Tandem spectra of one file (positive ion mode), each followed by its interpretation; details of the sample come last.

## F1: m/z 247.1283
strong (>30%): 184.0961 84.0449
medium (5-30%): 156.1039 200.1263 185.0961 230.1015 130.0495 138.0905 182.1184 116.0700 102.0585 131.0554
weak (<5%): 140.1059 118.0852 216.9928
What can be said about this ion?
Tentatively gamma-glutamylvaline, CC(C)C(NC(=O)CCC(N)C(=O)O)C(=O)O (C10H18N2O5, [M+H]+). Likely class: Carboxylic acids and derivatives. RT = 0.4 min.
Peak assignments: 84.0449: C4H6NO+; 116.0700: C5H10NO2+; 118.0852: C5H12NO2+; 130.0495: C5H8NO3+; 138.0905: C8H12NO+; 140.1059: C8H14NO+; 184.0961: C9H14NO3+ (loss of CH5NO2); 230.1015: C10H16NO5+ (loss of NH3)
Possible structures for C10H18N2O5 [M+H]+ (probability): gamma-glutamylvaline, CC(C)C(NC(=O)CCC(N)C(=O)O)C(=O)O: 0.50; 2-amino-5-[[(1S)-1-carboxybutyl]amino]-5-oxopentanoic acid, CCCC(NC(=O)CCC(N)C(=O)O)C(=O)O: 0.04; H-glu-val-oh, CC(C)C(NC(=O)C(N)CCC(=O)O)C(=O)O: 0.03; not listed: 0.43

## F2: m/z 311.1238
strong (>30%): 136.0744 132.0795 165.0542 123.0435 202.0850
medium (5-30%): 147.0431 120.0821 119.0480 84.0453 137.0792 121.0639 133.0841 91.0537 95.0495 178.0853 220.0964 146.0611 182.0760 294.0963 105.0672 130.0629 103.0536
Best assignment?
Likely Glutamyltyrosine, NC(CCC(=O)NC(Cc1ccc(O)cc1)C(=O)O)C(=O)O (C14H18N2O6, [M+H]+). Likely class: Carboxylic acids and derivatives. RT = 0.6 min.
Peak assignments: 84.0453: C4H6NO+; 91.0537: C7H7+ benzyl/tropylium; 95.0495: C6H7O+ (piece *c1ccc(O)cc1); 103.0536: C8H7+; 105.0672: C3H9N2O2+; 119.0480: C8H7O+; 120.0821: C8H10N+ phenylalanine immonium; 121.0639: C8H9O+; 123.0435: C7H7O2+; 132.0795: C9H10N+; 136.0744: C8H10NO+ tyrosine immonium; 146.0611: C9H8NO+; 147.0431: C9H7O2+; 165.0542: C9H9O3+ (piece *C(Cc1ccc(O)cc1)C(=O)O); 178.0853: C10H12NO2+; 202.0850: C12H12NO2+; 220.0964: C12H14NO3+ (loss of C2H5NO3); 294.0963: C14H16NO6+ (loss of NH3)
Possible structures for C14H18N2O6 [M+H]+ (probability): Glutamyltyrosine, NC(CCC(=O)NC(Cc1ccc(O)cc1)C(=O)O)C(=O)O: 0.89; not listed: 0.11

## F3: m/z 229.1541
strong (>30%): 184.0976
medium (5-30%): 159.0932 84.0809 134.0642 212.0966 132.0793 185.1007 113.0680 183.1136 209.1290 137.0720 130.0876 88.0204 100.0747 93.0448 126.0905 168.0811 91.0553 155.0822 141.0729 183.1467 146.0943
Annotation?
Best ion formula, uncertain: C11H21N2O3+. This scan alone may not settle the call. RT = 0.6 min.
Peak assignments: 84.0809: C5H10N+; 91.0553: C7H7+; 93.0448: C5H5N2+; 100.0747: C5H10NO+; 126.0905: C7H12NO+; 130.0876: C6H12NO2+ (loss of C5H9NO); 132.0793: C9H10N+ (loss of C2H11NO3); 155.0822: C7H11N2O2+ (loss of C4H10O); 159.0932: C10H11N2+ (loss of CH10O3); 183.1136: C9H15N2O2+ (loss of C2H6O); 183.1467: C10H19N2O+ (loss of CH2O2); 184.0976: C9H14NO3+ (loss of C2H7N)

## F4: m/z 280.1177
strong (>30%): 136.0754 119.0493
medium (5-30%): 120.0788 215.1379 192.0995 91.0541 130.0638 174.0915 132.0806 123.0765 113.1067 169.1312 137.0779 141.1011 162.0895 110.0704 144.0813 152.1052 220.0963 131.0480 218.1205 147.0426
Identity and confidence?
C14H18NO5+; most likely C14H17NO5 as [M+H]+. No structure assigned. RT = 0.6 min.
Peak assignments: 91.0541: C7H7+; 119.0493: C8H7O+; 120.0788: C8H10N+; 130.0638: C9H8N+; 131.0480: C9H7O+; 132.0806: C9H10N+; 136.0754: C8H10NO+; 144.0813: C10H10N+; 147.0426: C9H7O2+; 152.1052: C9H14NO+; 162.0895: C10H12NO+; 174.0915: C11H12NO+; 220.0963: C12H14NO3+ (loss of C2H4O2)

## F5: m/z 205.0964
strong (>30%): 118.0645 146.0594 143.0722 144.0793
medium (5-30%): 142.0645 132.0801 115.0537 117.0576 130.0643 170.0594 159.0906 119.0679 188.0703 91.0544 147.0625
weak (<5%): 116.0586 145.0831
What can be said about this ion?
Likely Tryptophan, NC(Cc1c[nH]c2ccccc12)C(=O)O (C11H12N2O2, [M+H]+). Likely class: Indoles and derivatives. RT = 0.8 min.
Peak assignments: 91.0544: C7H7+; 115.0537: C9H7+ (loss of C2H6N2O2); 118.0645: C8H8N+ (piece *c1c[nH]c2ccccc12); 130.0643: C9H8N+ indolylmethyl (quinolinium); 132.0801: C9H10N+ (piece *Cc1c[nH]c2ccccc12); 142.0645: C10H8N+ (loss of CH5NO2); 144.0793: C10H10N+ (loss of CH3NO2); 146.0594: C9H8NO+ (loss of C2H5NO); 159.0906: C10H11N2+ tryptophan immonium; 170.0594: C11H8NO+ (loss of H2O + NH3); 188.0703: C11H10NO2+ (loss of NH3)
Possible structures for C11H12N2O2 [M+H]+ (probability): Tryptophan, NC(Cc1c[nH]c2ccccc12)C(=O)O: 0.72; not listed: 0.28

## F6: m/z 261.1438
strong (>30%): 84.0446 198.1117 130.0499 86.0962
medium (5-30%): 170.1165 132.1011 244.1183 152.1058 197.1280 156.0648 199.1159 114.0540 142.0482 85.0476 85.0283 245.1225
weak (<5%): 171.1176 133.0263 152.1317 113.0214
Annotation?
Likely gamma-Glutamylleucine, CC(C)CC(NC(=O)CCC(N)C(=O)O)C(=O)O or a close isomer (C11H20N2O5, [M+H]+). Likely class: Carboxylic acids and derivatives. RT = 0.8 min.
Peak assignments: 84.0446: C4H6NO+; 85.0283: C4H5O2+; 86.0962: C5H12N+; 113.0214: C5H5O3+; 114.0540: C5H8NO2+; 130.0499: C5H8NO3+; 132.1011: C6H14NO2+; 133.0263: C8H5O2+; 142.0482: C6H8NO3+; 152.1058: C9H14NO+; 156.0648: C7H10NO3+; 170.1165: C9H16NO2+ (loss of C2H5NO3); 197.1280: C10H17N2O2+ (loss of CH2O2 + H2O); 198.1117: C10H16NO3+ (loss of CH5NO2); 244.1183: C11H18NO5+ (loss of NH3)
Possible structures for C11H20N2O5 [M+H]+ (probability): gamma-Glutamylleucine, CC(C)CC(NC(=O)CCC(N)C(=O)O)C(=O)O: 0.46; gamma-Glu-Ile, CCC(C)C(NC(=O)CCC(N)C(=O)O)C(=O)O: 0.05; CC(C)CC(NC(CCC(N)=O)C(=O)O)C(=O)O: 0.04; Glu-Leu, CC(C)CC(NC(=O)C(N)CCC(=O)O)C(=O)O: 0.03; not listed: 0.42

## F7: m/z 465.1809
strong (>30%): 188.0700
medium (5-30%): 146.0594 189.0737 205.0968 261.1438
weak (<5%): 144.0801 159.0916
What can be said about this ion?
Best ion formula, uncertain: C21H29N4O6S+. RT = 0.9 min.
Peak assignments: 144.0801: C10H10N+; 146.0594: C9H8NO+; 159.0916: C10H11N2+; 188.0700: C11H10NO2+; 205.0968: C11H13N2O2+
Possible structures for C21H28N4O6S [M+H]+ (probability): CSCCC(NC(=O)C(N)CCC(=O)O)C(=O)NC(Cc1c[nH]c2ccccc12)C(=O)O: 0.15; CSCCC(N)C(=O)NC(CCC(=O)O)C(=O)NC(Cc1c[nH]c2ccccc12)C(=O)O: 0.10; not listed: 0.75

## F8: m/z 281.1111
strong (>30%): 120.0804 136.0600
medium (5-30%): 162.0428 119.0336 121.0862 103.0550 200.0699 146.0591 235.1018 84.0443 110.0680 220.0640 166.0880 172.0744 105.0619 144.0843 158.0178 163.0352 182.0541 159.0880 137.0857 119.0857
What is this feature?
Best ion formula, uncertain: C13H17N2O5+. RT = 0.9 min.
Peak assignments: 84.0443: C4H6NO+; 103.0550: C8H7+; 119.0336: C4H7O4+; 119.0857: C9H11+; 120.0804: C8H10N+; 136.0600: C4H10NO4+; 146.0591: C9H8NO+; 163.0352: C4H7N2O5+; 172.0744: C11H10NO+; 200.0699: C12H10NO2+ (loss of CH7NO3)
Possible structures for C13H16N2O5 [M+H]+ (probability): H-phe-asp-oh, NC(Cc1ccccc1)C(=O)NC(CC(=O)O)C(=O)O: 0.07; Asp-Phe, NC(CC(=O)O)C(=O)NC(Cc1ccccc1)C(=O)O: 0.06; beta-aspartyl-phenylalanine, NC(CC(=O)NC(Cc1ccccc1)C(=O)O)C(=O)O: 0.05; O=C(O)NCCC(=O)NC(Cc1ccccc1)C(=O)O (in silico): 0.04; not listed: 0.78

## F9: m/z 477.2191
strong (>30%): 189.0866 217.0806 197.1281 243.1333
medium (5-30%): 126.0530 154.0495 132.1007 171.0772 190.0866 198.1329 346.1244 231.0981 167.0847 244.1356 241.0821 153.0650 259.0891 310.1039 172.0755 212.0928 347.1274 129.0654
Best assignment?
C19H33N4O10+; most likely C19H32N4O10 as [M+H]+. No structure assigned. This scan alone may not settle the call. RT = 1.1 min.
Peak assignments: 129.0654: C5H9N2O2+; 132.1007: C6H14NO2+; 153.0650: C7H9N2O2+; 154.0495: C7H8NO3+; 167.0847: C13H11+; 171.0772: C7H11N2O3+; 172.0755: C11H10NO+; 189.0866: C7H13N2O4+; 190.0866: C11H12NO2+; 197.1281: C10H17N2O2+; 212.0928: C10H14NO4+; 217.0806: C8H13N2O5+; 231.0981: C9H15N2O5+; 241.0821: C10H13N2O5+; 243.1333: C11H19N2O4+

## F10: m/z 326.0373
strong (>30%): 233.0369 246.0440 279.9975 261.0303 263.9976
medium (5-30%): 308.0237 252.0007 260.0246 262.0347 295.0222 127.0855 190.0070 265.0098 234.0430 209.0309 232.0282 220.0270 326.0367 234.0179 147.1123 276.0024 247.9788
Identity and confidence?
Likely Urothion, CSc1c(C(O)CO)sc2nc3nc(N)[nH]c(=O)c3nc12 (C11H11N5O3S2, [M+H]+). RT = 1.5 min.
Peak assignments: 220.0270: C8H6N5OS+; 232.0282: C9H6N5OS+ (loss of C2H6O2S); 246.0440: C10H8N5OS+ (loss of CH4O2S); 252.0007: C8H6N5OS2+ (loss of C3H6O2); 263.9976: C9H6N5OS2+ (piece *c1sc2nc3nc(N)[nH]c(=O)c3nc2c1SC); 276.0024: C10H6N5OS2+ (loss of CH6O2); 279.9975: C9H6N5O2S2+ (loss of C2H6O); 308.0237: C11H10N5O2S2+ (loss of H2O); 326.0367: C11H12N5O3S2+ (precursor)
Possible structures for C11H11N5O3S2 [M+H]+ (probability): Urothion, CSc1c(C(O)CO)sc2nc3nc(N)[nH]c(=O)c3nc12: 0.74; not listed: 0.26

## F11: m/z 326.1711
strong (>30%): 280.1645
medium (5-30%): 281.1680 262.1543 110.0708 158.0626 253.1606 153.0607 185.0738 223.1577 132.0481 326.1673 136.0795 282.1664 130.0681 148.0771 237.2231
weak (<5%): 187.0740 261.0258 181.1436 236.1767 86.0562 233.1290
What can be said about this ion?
C15H24N3O5+; most likely C15H23N3O5 as [M+H]+. No structure assigned. Likely class: Carboxylic acids and derivatives. This scan alone may not settle the call. RT = 1.6 min.
Peak assignments: 110.0708: C5H8N3+; 148.0771: C9H10NO+; 187.0740: C12H11O2+; 233.1290: C13H17N2O2+ (loss of C2H7NO3); 236.1767: C13H22N3O+ (loss of C2H2O4); 262.1543: C14H20N3O2+ (loss of CH2O2 + H2O); 280.1645: C14H22N3O3+ (loss of CH2O2); 326.1673: C15H24N3O5+ (precursor)
Possible structures for C15H23N3O5 [M+H]+ (probability): O=C(O)CCCCCCCC(=O)NC(Cc1cnc[nH]1)C(=O)O (in silico): 0.14; not listed: 0.86

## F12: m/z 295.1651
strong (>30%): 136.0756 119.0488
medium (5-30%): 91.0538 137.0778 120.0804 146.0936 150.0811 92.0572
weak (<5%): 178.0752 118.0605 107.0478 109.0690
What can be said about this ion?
Likely H-Tyr-Leu-OH, CC(C)CC(NC(=O)C(N)Cc1ccc(O)cc1)C(=O)O or a close isomer (C15H22N2O4, [M+H]+). Likely class: Carboxylic acids and derivatives. RT = 1.8 min.
Peak assignments: 91.0538: C7H7+; 107.0478: C7H7O+; 119.0488: C8H7O+; 120.0804: C8H10N+; 136.0756: C8H10NO+
Possible structures for C15H22N2O4 [M+H]+ (probability): H-Tyr-Leu-OH, CC(C)CC(NC(=O)C(N)Cc1ccc(O)cc1)C(=O)O: 0.38; H-Tyr-Ile-OH, CCC(C)C(NC(=O)C(N)Cc1ccc(O)cc1)C(=O)O: 0.09; not listed: 0.53

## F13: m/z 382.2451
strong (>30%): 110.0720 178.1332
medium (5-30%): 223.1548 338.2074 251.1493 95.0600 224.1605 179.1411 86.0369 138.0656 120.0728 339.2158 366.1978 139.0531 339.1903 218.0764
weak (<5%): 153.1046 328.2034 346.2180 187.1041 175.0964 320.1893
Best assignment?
Best ion formula, uncertain: C18H32N5O4+. RT = 1.9 min.
Peak assignments: 95.0600: C5H7N2+; 110.0720: C5H8N3+; 138.0656: C6H8N3O+; 139.0531: C11H7+; 178.1332: C10H16N3+; 223.1548: C11H19N4O+; 251.1493: C12H19N4O2+; 338.2074: C17H28N3O4+ (loss of CH4N2)
Possible structures for C18H31N5O4 [M+H]+ (probability): CC(C)CC(NC(=O)C(CC(C)C)NC(=O)C(N)Cc1cnc[nH]1)C(=O)O: 0.16; CCC(C)C(NC(=O)C(NC(=O)C(N)Cc1cnc[nH]1)C(C)CC)C(=O)O: 0.15; CCC(C)C(NC(=O)C(N)Cc1cnc[nH]1)C(=O)NC(CC(C)C)C(=O)O: 0.11; CCC(C)C(NC(=O)C(Cc1cnc[nH]1)NC(=O)C(N)CC(C)C)C(=O)O: 0.07; CC(C)CC(N)C(=O)NC(Cc1cnc[nH]1)C(=O)NC(CC(C)C)C(=O)O: 0.07; not listed: 0.44

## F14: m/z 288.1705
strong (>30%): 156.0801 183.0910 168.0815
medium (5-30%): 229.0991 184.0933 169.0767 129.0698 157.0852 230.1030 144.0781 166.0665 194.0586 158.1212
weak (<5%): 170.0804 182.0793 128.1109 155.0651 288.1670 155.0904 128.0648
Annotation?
Best ion formula, uncertain: C16H22N3O2+. RT = 2.0 min.
Peak assignments: 129.0698: C10H9+; 144.0781: C5H10N3O2+; 156.0801: C11H10N+; 168.0815: C12H10N+; 169.0767: C11H9N2+; 183.0910: C12H11N2+; 229.0991: C13H13N2O2+ (loss of C3H9N); 288.1670: C16H22N3O2+ (precursor)

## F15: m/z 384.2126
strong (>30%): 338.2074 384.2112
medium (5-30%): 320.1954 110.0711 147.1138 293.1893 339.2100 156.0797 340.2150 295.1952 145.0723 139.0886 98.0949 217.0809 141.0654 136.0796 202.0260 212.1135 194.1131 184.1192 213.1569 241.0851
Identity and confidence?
C18H30N3O6+; most likely C18H29N3O6 as [M+H]+. No structure assigned. Likely class: Carboxylic acids and derivatives. This scan alone may not settle the call. RT = 2.2 min.
Peak assignments: 98.0949: C6H12N+; 110.0711: C5H8N3+; 141.0654: C6H9N2O2+; 147.1138: C6H15N2O2+; 156.0797: C11H10N+; 194.1131: C6H16N3O4+; 212.1135: C7H18NO6+; 213.1569: C11H21N2O2+; 217.0809: C8H13N2O5+; 241.0851: C15H13O3+; 320.1954: C17H26N3O3+ (loss of CH2O2 + H2O); 338.2074: C17H28N3O4+ (loss of CH2O2); 384.2112: C18H30N3O6+ (precursor)

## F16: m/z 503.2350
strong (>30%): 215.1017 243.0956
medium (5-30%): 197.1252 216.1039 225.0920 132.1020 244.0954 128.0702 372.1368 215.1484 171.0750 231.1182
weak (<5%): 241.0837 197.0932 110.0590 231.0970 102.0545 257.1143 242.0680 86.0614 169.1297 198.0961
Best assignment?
C21H35N4O10+; most likely C21H34N4O10 as [M+H]+. No structure assigned. This scan alone may not settle the call. RT = 2.2 min.
Peak assignments: 86.0614: C4H8NO+; 102.0545: C4H8NO2+; 110.0590: C6H8NO+; 128.0702: C6H10NO2+; 132.1020: C6H14NO2+; 171.0750: C7H11N2O3+; 197.0932: C9H13N2O3+; 197.1252: C5H17N4O4+; 198.0961: C6H16NO6+; 215.1017: C9H15N2O4+; 215.1484: C9H19N4O2+; 225.0920: C15H13O2+; 231.0970: C9H15N2O5+; 231.1182: C18H15+; 244.0954: C14H14NO3+; 372.1368: C15H22N3O8+

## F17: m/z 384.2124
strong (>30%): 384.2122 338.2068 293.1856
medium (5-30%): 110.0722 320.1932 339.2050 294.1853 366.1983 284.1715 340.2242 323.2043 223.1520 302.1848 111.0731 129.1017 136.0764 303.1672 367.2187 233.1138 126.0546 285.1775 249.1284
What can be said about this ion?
C18H30N3O6+; most likely C18H29N3O6 as [M+H]+. No structure assigned. Likely class: Carboxylic acids and derivatives. RT = 2.4 min.
Peak assignments: 110.0722: C5H8N3+; 126.0546: C6H8NO2+; 129.1017: C6H13N2O+; 136.0764: C8H10NO+; 233.1138: C9H17N2O5+; 293.1856: C16H25N2O3+ (loss of C2H5NO3); 302.1848: C17H24N3O2+ (loss of CH6O4); 338.2068: C17H28N3O4+ (loss of CH2O2); 340.2242: C17H30N3O4+ (loss of CO2); 366.1983: C18H28N3O5+ (loss of H2O); 384.2122: C18H30N3O6+ (precursor)

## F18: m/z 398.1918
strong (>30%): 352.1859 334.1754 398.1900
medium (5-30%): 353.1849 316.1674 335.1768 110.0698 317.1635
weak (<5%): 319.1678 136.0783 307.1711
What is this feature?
Best ion formula, uncertain: C18H28N3O7+. RT = 2.4 min.
Peak assignments: 110.0698: C5H8N3+; 316.1674: C17H22N3O3+ (loss of CH6O4); 319.1678: C17H23N2O4+ (loss of CH5NO3); 334.1754: C17H24N3O4+ (loss of CH2O2 + H2O); 352.1859: C17H26N3O5+ (loss of CH2O2); 398.1900: C18H28N3O7+ (precursor)

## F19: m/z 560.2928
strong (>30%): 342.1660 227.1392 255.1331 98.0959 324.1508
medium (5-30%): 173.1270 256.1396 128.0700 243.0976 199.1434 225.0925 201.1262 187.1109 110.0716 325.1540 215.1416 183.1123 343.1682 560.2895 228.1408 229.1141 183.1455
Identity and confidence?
C24H42N5O10+; most likely C24H41N5O10 as [M+H]+. No structure assigned. RT = 2.7 min.
Peak assignments: 98.0959: C6H12N+; 110.0716: C5H8N3+; 128.0700: C6H10NO2+; 173.1270: C8H17N2O2+; 183.1123: C9H15N2O2+; 187.1109: C13H15O+; 199.1434: C10H19N2O2+; 201.1262: C14H17O+; 215.1416: C15H19O+; 225.0925: C15H13O2+; 227.1392: C11H19N2O3+; 229.1141: C5H17N4O6+; 243.0976: C10H15N2O5+; 255.1331: C12H19N2O4+; 324.1508: C10H22N5O7+; 342.1660: C15H24N3O6+; 560.2895: C24H42N5O10+ (precursor)

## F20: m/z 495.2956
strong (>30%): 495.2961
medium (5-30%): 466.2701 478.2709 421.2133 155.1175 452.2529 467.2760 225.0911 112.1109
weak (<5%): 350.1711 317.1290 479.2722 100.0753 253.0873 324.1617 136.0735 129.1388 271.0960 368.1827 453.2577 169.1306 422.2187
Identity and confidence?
C28H39N4O4+; most likely C28H38N4O4 as [M+H]+. No structure assigned. Likely class: Macrolactams. RT = 2.8 min.
Peak assignments: 100.0753: C5H10NO+; 112.1109: C7H14N+; 129.1388: C7H17N2+; 155.1175: C8H15N2O+; 225.0911: C15H13O2+; 253.0873: C16H13O3+; 324.1617: C20H22NO3+; 350.1711: C22H24NO3+; 368.1827: C22H26NO4+; 421.2133: C25H29N2O4+ (loss of C3H10N2); 452.2529: C26H34N3O4+ (loss of C2H5N); 466.2701: C27H36N3O4+ (loss of CH3N); 478.2709: C28H36N3O4+ (loss of NH3); 495.2961: C28H39N4O4+ (precursor)
Possible structures for C28H38N4O4 [M+H]+ (probability): O=C1CC2NCCCNCCCCN(CCCN1)C(=O)CCc1ccc(O)c(c1)Oc1ccc2cc1 (in silico): 0.17; not listed: 0.83

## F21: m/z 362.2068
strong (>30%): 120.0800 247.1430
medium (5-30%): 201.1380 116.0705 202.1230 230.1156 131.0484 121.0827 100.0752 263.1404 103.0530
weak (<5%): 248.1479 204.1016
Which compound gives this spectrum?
Tentatively Val-Phe-Pro, CC(C)C(N)C(=O)NC(Cc1ccccc1)C(=O)N1CCCC1C(=O)O or a related isomer (C19H27N3O4, [M+H]+). Likely class: Carboxylic acids and derivatives. RT = 2.9 min.
Peak assignments: 100.0752: C5H10NO+; 103.0530: C8H7+; 116.0705: C5H10NO2+; 120.0800: C8H10N+; 131.0484: C9H7O+; 201.1380: C13H17N2+; 202.1230: C13H16NO+; 204.1016: C12H14NO2+; 247.1430: C14H19N2O2+; 263.1404: C14H19N2O3+ (loss of C5H9NO)
Possible structures for C19H27N3O4 [M+H]+ (probability): Val-Phe-Pro, CC(C)C(N)C(=O)NC(Cc1ccccc1)C(=O)N1CCCC1C(=O)O: 0.07; Phe-Val-Pro, CC(C)C(NC(=O)C(N)Cc1ccccc1)C(=O)N1CCCC1C(=O)O: 0.05; not listed: 0.88

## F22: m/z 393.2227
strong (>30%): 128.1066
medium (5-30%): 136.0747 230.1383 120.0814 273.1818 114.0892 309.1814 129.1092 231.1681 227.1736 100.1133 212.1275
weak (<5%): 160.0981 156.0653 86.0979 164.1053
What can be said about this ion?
Best ion formula, uncertain: C17H33N2O8+. RT = 3.0 min.
Peak assignments: 86.0979: C5H12N+; 100.1133: C6H14N+; 120.0814: C8H10N+; 128.1066: C7H14NO+; 136.0747: C8H10NO+; 156.0653: C7H10NO3+; 160.0981: C7H14NO3+; 164.1053: C10H14NO+; 212.1275: C11H18NO3+; 227.1736: C12H23N2O2+; 230.1383: C11H20NO4+; 231.1681: C11H23N2O3+; 273.1818: C13H25N2O4+; 309.1814: C16H25N2O4+ (loss of CH8O4)

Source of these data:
Source: Mus musculus
Instrument: impact
Study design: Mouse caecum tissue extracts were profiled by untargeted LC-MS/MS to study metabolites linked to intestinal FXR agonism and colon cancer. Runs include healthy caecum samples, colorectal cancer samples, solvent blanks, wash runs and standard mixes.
Run details: extract: methanol-water (1:1); material: caecum tissue; method: C18 RP-UHPLC, Bruker Maxis Impact, positive ESI; health: healthy
Project: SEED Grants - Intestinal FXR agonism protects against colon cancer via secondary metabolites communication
